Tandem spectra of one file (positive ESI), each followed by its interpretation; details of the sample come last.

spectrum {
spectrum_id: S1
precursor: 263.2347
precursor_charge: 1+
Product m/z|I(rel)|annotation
93.0694|2|C7H9+
95.0850|14|C7H11+
107.0849|2|C8H11+
109.1005|15|C8H13+
121.1004|5|C9H13+
123.1161|8|C9H15+
133.1002|4|C10H13+
135.1159|4|C10H15+
137.1316|4|C10H17+
147.1158|3|C11H15+
149.1314|5|C11H17+
151.1470|5|C11H19+
161.1313|4|C12H17+
163.1469|4|C12H19+
165.1625|7|C12H21+ loss of C6H10O
175.1468|3|C13H19+ loss of C5H12O
245.2246|24|C18H29+ loss of H2O
263.2350|100|C18H31O+ (precursor)
}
The ion is C18H31O+. Likely class: Fatty Acyls. Confidence 1.00. Eluted at 1310 s.

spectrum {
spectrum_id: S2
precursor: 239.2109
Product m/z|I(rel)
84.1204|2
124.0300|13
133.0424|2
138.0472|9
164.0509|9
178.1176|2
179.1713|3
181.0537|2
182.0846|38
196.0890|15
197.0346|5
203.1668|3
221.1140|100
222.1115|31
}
The ion is C14H27N2O+. A better scan would help confirm this. Much of the strong signal is not assigned to this ion. Eluted at 1572 s.

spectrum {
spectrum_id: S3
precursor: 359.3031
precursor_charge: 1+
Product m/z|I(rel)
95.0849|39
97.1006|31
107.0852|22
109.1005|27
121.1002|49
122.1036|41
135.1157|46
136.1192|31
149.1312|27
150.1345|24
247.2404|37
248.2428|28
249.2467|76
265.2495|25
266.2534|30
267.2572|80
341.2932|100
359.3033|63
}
Precursor loses H2O to 341.2932. Small ions: 149.1312 C11H17+, 135.1157 C10H15+, 121.1002 C9H13+, 109.1005 C8H13+, 107.0852 C8H11+, 97.1006 C7H13+, 95.0849 C7H11+. Eluted at 1476 s.

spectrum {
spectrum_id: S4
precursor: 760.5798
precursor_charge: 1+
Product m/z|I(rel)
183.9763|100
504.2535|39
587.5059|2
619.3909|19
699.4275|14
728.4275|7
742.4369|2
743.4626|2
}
Ion formula probably C42H83NO8P+. Confidence 0.66. Eluted at 1452 s.

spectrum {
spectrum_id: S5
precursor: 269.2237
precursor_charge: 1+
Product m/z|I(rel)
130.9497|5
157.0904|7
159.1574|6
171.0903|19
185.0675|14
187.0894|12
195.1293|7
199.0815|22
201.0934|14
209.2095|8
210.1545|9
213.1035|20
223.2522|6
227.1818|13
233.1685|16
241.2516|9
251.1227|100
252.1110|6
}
Ion formula probably C20H29+. This ion alone may not settle the call. Much of the strong signal is not assigned to this ion. Eluted at 1306 s.

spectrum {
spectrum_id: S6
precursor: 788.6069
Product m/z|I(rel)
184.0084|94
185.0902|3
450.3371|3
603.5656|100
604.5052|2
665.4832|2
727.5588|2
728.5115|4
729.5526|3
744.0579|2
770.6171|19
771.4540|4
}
Ion formula probably C44H87NO8P+. Eluted at 1567 s.

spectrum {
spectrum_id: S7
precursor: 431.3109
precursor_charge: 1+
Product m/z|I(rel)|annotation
95.0850|5|C7H11+
98.9836|21|
121.1002|6|C9H13+
131.0847|5|C10H11+
135.1157|5|C10H15+
159.1156|5|C12H15+
161.1312|6|C12H17+
173.1313|6|C13H17+
175.1468|6|C13H19+
187.1465|5|C14H19+
201.1623|6|C15H21+
215.1778|5|C16H23+
241.1926|7|C18H25+
321.2550|10|C24H33+
339.2657|41|C24H35O+ loss of C3H8O3
357.2757|6|C24H37O2+ loss of C3H6O2
371.3028|6|
431.3120|100|C27H43O4+ (precursor)
}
Ion formula probably C27H43O4+. This spectrum alone may not be enough to confirm it. Confidence 0.56. Eluted at 1414 s.

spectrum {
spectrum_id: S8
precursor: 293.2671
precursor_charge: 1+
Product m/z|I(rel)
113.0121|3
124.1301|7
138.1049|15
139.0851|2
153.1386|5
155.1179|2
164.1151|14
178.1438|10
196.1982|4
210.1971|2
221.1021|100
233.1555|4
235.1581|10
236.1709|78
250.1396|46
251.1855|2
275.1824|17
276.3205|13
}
The ion is C17H33N4+. A better scan would help confirm this. Much of the strong signal is not assigned to this ion. Eluted at 1395 s.

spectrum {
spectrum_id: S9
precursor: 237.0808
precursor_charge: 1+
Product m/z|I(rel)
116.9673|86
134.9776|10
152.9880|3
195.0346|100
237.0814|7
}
Likely calcium adduct ion: CaC8H21O3S+. Confidence 0.93. Eluted at 1322 s.

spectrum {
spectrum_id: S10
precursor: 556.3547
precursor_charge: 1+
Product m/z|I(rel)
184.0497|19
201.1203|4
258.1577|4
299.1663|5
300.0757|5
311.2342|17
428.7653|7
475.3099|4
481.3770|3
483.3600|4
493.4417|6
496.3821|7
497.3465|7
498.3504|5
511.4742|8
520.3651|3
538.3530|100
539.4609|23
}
The ion is C26H55NO9P+. A better scan would help confirm this. Eluted at 1431 s.

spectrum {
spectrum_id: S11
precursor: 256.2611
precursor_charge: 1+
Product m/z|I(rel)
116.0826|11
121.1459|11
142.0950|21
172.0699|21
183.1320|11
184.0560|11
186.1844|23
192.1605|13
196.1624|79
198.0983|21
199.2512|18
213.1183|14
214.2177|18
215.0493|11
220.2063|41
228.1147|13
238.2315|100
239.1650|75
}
Ion formula probably C16H34NO+. Much of the strong signal is not assigned to this ion. Eluted at 1390 s.

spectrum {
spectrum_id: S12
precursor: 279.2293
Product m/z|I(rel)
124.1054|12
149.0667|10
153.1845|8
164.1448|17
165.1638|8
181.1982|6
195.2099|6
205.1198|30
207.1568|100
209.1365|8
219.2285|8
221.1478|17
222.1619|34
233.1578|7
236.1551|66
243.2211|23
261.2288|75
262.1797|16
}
Ion formula probably C18H31O2+. A better scan would help confirm this. Much of the strong signal is not assigned to this ion. Eluted at 1314 s.

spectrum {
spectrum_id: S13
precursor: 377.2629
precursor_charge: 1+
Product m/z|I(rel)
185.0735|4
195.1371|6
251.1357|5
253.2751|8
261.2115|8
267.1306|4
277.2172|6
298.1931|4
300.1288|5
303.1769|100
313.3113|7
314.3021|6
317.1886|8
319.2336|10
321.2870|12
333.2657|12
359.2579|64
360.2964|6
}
The ion is C21H38NaO4+. This ion alone may not settle the call. Eluted at 1326 s.

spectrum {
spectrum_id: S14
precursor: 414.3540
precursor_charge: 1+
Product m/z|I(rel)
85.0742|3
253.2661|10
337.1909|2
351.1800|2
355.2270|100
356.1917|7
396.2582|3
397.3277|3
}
Ion formula probably C24H48NO4+. A better scan would help confirm this. Much of the strong signal is not assigned to this ion. Eluted at 1269 s.

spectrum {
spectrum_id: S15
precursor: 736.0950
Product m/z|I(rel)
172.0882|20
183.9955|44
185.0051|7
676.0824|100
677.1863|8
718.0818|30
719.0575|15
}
Formula candidates: C22H32N3O21P2+ 0.30. Eluted at 1241 s.

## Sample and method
Sample origin: Mus musculus
Preparation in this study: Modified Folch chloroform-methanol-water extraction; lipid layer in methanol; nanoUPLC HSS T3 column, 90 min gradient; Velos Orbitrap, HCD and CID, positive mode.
Strain: C57BL/6J
Material: lung
Method: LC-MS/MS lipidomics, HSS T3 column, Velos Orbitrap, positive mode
Project: Lipidomics reveals dramatic lipid compositional changes in the maturing postnatal lung
Keywords: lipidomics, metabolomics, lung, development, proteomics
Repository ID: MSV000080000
